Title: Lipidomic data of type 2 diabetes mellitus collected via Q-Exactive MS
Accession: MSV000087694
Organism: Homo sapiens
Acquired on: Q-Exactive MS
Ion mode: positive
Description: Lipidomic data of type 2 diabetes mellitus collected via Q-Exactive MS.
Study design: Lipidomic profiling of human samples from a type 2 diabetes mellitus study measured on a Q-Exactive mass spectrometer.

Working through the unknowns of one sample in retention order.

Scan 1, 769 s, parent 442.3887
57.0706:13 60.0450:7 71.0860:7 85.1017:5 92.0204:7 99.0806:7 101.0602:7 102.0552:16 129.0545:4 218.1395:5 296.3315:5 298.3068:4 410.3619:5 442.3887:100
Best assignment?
Tentative composition C26H52NO4+.
Annotated peaks: 442.3887 C26H52NO4+ (precursor); 296.3315 C20H42N+; 218.1395 C10H20NO4+; 129.0545 C6H9O3+; 102.0552 C4H8NO2+; 101.0602 C5H9O2+; 99.0806 C6H11O+; 85.1017 C6H13+; 71.0860 C5H11+; 60.0450 C2H6NO+; 57.0706 C4H9+

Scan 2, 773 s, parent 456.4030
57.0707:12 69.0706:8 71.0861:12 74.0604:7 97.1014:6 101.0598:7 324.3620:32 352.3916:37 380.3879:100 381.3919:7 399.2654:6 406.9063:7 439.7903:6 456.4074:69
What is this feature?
Losses from the precursor: C5H8O4 to 324.3620. Small ions: 101.0598 C5H9O2+, 97.1014 C7H13+, 74.0604 C3H8NO+, 71.0861 C5H11+. No confident formula. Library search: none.

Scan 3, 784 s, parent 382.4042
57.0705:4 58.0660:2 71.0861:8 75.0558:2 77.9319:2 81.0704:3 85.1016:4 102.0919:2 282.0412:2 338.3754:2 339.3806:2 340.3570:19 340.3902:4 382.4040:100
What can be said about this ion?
The ion is C25H52NO+.
